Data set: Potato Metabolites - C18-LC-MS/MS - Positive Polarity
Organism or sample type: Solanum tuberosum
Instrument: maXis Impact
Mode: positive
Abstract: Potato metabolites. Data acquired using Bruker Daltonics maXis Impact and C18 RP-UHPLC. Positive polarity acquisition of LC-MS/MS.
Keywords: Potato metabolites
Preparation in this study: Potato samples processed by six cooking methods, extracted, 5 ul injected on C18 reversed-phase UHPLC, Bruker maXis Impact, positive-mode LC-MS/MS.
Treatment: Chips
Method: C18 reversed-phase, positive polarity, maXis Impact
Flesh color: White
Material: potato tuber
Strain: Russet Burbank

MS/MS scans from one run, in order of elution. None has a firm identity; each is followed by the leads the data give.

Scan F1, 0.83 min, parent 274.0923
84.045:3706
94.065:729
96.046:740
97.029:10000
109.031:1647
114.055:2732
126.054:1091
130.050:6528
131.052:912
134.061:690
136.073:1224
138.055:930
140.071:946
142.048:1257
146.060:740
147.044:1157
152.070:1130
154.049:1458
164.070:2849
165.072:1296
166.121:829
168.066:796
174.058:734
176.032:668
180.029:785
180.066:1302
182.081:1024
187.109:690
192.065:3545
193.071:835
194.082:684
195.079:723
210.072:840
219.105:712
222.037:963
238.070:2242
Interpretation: Ion C11H16NO7+, likely [M+H]+ of C11H15NO7; structure open. Likely class: Carboxylic acids and derivatives. Estimated probability 0.72.
Peaks:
- 84.045: C4H6NO+
- 94.065: C6H8N+
- 97.029: C5H5O2+
- 114.055: C5H8NO2+
- 126.054: C6H8NO2+
- 130.050: C5H8NO3+
- 134.061: C8H8NO+
- 138.055: C7H8NO2+
- 140.071: C7H10NO2+
- 146.060: C9H8NO+
- 147.044: C9H7O2+
- 152.070: C8H10NO2+
- 154.049: C7H8NO3+
- 164.070: C9H10NO2+
- 168.066: C8H10NO3+
- 180.029: C8H6NO4+
- 180.066: C9H10NO3+
- 182.081: C9H12NO3+
- 192.065: C10H10NO3+
- 194.082: C10H12NO3+
- 238.070: C11H12NO5+
Chance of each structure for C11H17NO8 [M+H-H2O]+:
- O=C(O)C1CCC(=O)N1CC1(O)OCC(O)C(O)C1O: 0.08
- N-Fructosyl pyroglutamate, O=C(O)C1CCC(=O)N1CC1(O)OC(CO)C(O)C1O: 0.07
- not listed: 0.85

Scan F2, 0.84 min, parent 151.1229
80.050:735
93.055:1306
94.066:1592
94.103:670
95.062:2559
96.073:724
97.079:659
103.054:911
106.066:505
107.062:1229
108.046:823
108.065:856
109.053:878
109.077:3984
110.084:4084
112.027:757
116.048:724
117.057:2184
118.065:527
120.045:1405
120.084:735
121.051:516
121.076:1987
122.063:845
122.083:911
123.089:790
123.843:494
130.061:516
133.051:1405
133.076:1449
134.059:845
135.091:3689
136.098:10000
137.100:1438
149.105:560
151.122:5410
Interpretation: [M+H]+ of C9H14N2; best candidate, uncertain: Diethylmethyl pyrazine, CCc1ncc(C)nc1CC. Estimated probability 0.56.
Peaks:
- 80.050: C5H6N+
- 94.066: C6H8N+
- 109.077: C6H9N2+
- 121.076: C7H9N2+
- 136.098: C8H12N2+•
- 151.122: C9H15N2+ (precursor)
Chance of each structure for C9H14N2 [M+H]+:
- Diethylmethyl pyrazine, CCc1ncc(C)nc1CC: 0.56
- 2,5-diethyl-3-methylpyrazine, CCc1cnc(CC)c(C)n1: 0.13
- 2,5-Dimethyl-3-propylpyrazine, CCCc1nc(C)cnc1C: 0.07
- not listed: 0.24

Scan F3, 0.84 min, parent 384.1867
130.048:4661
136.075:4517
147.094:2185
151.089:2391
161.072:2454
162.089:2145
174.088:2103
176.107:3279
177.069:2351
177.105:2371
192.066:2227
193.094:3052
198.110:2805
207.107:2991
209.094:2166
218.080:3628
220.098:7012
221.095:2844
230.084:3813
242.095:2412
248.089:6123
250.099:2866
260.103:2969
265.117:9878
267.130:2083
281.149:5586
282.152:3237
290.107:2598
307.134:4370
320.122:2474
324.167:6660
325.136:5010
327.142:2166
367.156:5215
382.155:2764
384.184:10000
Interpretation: Precursor loses C2H4O2 to 324.167. No confident formula. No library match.

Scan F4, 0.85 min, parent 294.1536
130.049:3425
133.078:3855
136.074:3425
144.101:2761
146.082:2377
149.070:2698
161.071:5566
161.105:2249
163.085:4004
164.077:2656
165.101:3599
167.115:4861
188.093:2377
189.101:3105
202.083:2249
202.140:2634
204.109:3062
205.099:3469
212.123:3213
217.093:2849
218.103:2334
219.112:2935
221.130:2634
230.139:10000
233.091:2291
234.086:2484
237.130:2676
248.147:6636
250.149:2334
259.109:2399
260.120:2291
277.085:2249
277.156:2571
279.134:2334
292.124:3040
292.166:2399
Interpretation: Ion formula probably C12H24NO7+. A better scan would help confirm this.

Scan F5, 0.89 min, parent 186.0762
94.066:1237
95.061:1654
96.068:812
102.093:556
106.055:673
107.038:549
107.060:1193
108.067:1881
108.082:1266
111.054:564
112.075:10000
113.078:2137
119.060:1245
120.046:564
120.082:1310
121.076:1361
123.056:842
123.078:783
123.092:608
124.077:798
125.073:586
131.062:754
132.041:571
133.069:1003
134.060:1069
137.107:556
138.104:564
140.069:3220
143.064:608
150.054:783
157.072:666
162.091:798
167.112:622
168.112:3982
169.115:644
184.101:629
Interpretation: Ion C8H12NO4+, likely [M+H]+ of C8H11NO4; structure open.

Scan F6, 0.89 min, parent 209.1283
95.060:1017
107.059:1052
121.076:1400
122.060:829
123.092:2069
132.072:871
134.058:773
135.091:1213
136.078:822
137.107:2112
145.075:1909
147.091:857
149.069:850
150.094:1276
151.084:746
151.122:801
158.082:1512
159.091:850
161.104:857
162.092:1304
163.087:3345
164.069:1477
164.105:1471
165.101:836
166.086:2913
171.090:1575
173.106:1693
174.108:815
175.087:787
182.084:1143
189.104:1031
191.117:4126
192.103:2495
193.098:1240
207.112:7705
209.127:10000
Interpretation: Ion formula C11H17N2O2+; adduct and structure open. A better scan would help confirm this. Estimated probability 0.95.
Peaks:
- 95.060: C5H7N2+
- 107.059: C6H7N2+
- 121.076: C7H9N2+
- 122.060: C7H8NO+
- 123.092: C7H11N2+
- 137.107: C8H13N2+
- 145.075: C9H9N2+
- 151.122: C9H15N2+
- 159.091: C10H11N2+
- 162.092: C10H12NO+
- 163.087: C9H11N2O+
- 166.086: C9H12NO2+
- 173.106: C11H13N2+
- 175.087: C10H11N2O+
- 191.117: C11H15N2O+
- 192.103: C11H14NO2+
- 193.098: C10H13N2O2+
- 209.127: C11H17N2O2+ (precursor)

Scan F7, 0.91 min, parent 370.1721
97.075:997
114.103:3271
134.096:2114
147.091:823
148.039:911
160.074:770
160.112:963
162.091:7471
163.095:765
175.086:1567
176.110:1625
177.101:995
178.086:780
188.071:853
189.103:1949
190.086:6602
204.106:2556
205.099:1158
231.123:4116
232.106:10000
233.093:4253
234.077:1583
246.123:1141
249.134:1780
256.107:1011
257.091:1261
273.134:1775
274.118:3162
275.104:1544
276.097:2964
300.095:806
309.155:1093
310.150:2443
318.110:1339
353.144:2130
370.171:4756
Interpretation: Precursor loses NH3 to 353.144, C2H4O2 to 310.150. By mass alone: 160.112 C11H14N+, 134.096 C9H12N+. No confident formula. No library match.

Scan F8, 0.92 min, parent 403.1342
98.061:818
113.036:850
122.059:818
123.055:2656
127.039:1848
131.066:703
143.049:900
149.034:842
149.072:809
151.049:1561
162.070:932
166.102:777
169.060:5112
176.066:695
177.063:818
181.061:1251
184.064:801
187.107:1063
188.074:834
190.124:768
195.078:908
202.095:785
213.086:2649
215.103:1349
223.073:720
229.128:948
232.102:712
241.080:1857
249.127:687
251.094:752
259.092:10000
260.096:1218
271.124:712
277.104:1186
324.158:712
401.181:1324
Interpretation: Precursor loses C6H10O5 to 241.080. By mass alone: 98.061 C5H8NO+. No confident formula. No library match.

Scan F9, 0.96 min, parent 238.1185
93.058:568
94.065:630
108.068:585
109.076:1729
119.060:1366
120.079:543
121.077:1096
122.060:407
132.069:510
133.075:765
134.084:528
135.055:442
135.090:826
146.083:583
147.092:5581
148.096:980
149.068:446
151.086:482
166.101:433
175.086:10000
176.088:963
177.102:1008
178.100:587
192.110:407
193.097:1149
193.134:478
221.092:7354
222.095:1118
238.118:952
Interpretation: Ion C11H16N3O3+, likely [M+H]+ of C11H15N3O3; structure open. A better scan would help confirm this. Estimated probability 0.71.
Peaks:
- 94.065: C6H8N+
- 109.076: C6H9N2+
- 119.060: C7H7N2+
- 122.060: C7H8NO+
- 133.075: C8H9N2+
- 135.055: C7H7N2O+
- 151.086: C8H11N2O+
- 175.086: C10H11N2O+
- 177.102: C10H13N2O+
- 193.097: C10H13N2O2+
- 221.092: C11H13N2O3+
- 238.118: C11H16N3O3+ (precursor)

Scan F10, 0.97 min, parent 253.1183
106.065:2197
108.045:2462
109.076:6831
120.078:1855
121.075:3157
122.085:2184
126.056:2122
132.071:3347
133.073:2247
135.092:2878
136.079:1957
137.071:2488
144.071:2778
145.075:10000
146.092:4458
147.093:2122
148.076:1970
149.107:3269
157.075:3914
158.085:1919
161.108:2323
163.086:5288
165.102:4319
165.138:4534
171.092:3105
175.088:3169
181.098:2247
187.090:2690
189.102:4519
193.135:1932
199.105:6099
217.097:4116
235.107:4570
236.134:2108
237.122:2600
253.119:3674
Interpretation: Ion C12H17N2O4+, likely [M+H]+ of C12H16N2O4; structure open. Estimated probability 0.82.
Peaks:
- 106.065: C7H8N+
- 108.045: C6H6NO+
- 109.076: C6H9N2+
- 121.075: C7H9N2+
- 126.056: C6H8NO2+
- 137.071: C7H9N2O+
- 145.075: C9H9N2+
- 148.076: C9H10NO+
- 149.107: C9H13N2+
- 161.108: C10H13N2+
- 163.086: C9H11N2O+
- 165.102: C9H13N2O+
- 165.138: C10H17N2+
- 171.092: C11H11N2+
- 175.088: C10H11N2O+
- 181.098: C9H13N2O2+
- 189.102: C11H13N2O+
- 217.097: C12H13N2O2+
- 235.107: C12H15N2O3+
- 253.119: C12H17N2O4+ (precursor)
Chance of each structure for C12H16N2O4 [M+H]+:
- 3-ethyl-2,5-pyrazinedipropanoic acid, CCc1nc(CCC(=O)O)cnc1CCC(=O)O: 0.13
- 1-(6-methyl-1H-benzimidazol-2-yl)butane-1,2,3,4-tetrol, Cc1ccc2nc(C(O)C(O)C(O)CO)[nH]c2c1: 0.04
- Palythazine, OCC1Cc2nc3c(nc2CO1)CC(CO)OC3: 0.03
- not listed: 0.80

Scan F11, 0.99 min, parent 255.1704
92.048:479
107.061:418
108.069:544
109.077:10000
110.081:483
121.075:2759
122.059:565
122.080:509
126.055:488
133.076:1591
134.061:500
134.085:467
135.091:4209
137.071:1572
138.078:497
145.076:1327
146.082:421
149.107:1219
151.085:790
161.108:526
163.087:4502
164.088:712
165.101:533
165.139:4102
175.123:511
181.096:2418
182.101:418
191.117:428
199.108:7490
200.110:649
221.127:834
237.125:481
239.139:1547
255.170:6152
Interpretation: Precursor loses C4H8 to 199.108. By mass alone: 165.139 C10H17N2+, 109.077 C6H9N2+. Ranked ion formulas (unconfirmed): C13H23N2O3+ 0.42. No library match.

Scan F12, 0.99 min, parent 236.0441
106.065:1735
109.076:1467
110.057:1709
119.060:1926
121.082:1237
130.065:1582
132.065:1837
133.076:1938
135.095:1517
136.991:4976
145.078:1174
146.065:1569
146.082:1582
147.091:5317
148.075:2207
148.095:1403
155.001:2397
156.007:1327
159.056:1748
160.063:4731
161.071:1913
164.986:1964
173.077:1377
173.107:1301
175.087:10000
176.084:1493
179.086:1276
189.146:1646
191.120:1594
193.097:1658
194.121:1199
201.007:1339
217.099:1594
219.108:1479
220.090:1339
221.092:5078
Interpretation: Precursor loses H2O + NH3 to 201.007. By mass alone: 132.065 C5H10NO3+. No confident formula. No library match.

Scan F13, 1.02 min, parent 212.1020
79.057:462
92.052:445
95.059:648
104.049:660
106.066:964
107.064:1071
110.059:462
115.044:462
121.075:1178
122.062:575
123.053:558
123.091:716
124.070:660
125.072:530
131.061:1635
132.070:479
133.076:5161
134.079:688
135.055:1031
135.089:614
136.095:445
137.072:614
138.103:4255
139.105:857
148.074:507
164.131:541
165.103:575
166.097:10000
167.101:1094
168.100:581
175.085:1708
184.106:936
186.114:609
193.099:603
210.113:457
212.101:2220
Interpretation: Ion C9H14N3O3+, likely [M+H]+ of C9H13N3O3; structure open. A better scan would help confirm this. Estimated probability 0.79.
Peaks:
- 104.049: C7H6N+
- 106.066: C7H8N+
- 110.059: C6H8NO+
- 121.075: C7H9N2+
- 123.091: C7H11N2+
- 125.072: C6H9N2O+
- 131.061: C8H7N2+
- 133.076: C8H9N2+
- 135.055: C7H7N2O+
- 138.103: C7H12N3+
- 166.097: C8H12N3O+
- 212.101: C9H14N3O3+ (precursor)

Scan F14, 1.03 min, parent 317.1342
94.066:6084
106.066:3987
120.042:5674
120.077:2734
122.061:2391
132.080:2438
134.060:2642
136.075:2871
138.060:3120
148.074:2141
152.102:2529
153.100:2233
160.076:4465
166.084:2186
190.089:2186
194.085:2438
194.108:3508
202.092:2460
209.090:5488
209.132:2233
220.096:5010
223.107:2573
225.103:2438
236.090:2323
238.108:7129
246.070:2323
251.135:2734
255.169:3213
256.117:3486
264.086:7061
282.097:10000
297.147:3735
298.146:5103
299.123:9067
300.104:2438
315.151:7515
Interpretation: Precursor loses H2O to 299.123, H2O + NH3 to 282.097. By mass alone: 106.066 C7H8N+, 94.066 C6H8N+. No confident formula. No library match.

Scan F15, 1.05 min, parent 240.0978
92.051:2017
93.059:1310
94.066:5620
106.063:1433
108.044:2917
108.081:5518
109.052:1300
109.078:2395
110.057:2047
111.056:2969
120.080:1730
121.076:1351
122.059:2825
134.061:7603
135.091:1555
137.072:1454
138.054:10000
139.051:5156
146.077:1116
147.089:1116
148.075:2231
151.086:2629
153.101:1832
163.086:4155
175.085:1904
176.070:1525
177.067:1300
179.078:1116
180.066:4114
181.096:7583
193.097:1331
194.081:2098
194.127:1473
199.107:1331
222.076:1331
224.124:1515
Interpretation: Ion formula probably C10H14N3O4+. Estimated probability 0.57.
Peaks:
- 94.066: C6H8N+
- 108.044: C6H6NO+
- 108.081: C7H10N+
- 109.052: C6H7NO+•
- 111.056: C5H7N2O+
- 120.080: C8H10N+
- 121.076: C7H9N2+
- 134.061: C8H8NO+
- 137.072: C7H9N2O+
- 138.054: C7H8NO2+
- 139.051: C6H7N2O2+
- 148.075: C9H10NO+
- 151.086: C8H11N2O+
- 163.086: C9H11N2O+
- 177.067: C9H9N2O2+
- 180.066: C9H10NO3+
- 181.096: C9H13N2O2+
Chance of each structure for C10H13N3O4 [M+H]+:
- NC(Cn1c2c(c(=O)[nH]c1=O)CCC2)C(=O)O: 0.18
- not listed: 0.82

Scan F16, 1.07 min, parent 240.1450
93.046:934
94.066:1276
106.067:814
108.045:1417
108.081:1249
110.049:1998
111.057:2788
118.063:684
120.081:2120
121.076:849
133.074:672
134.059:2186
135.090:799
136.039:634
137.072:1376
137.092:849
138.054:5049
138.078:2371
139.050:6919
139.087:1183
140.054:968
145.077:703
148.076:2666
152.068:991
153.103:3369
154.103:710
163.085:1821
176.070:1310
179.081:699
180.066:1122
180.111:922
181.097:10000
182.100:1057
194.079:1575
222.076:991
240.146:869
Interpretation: By mass alone: 153.103 C8H13N2O+, 139.087 C7H11N2O+, 120.081 C8H10N+. Commonly read as 120.081 (phenylalanine immonium), though other structures fit. No confident formula. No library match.
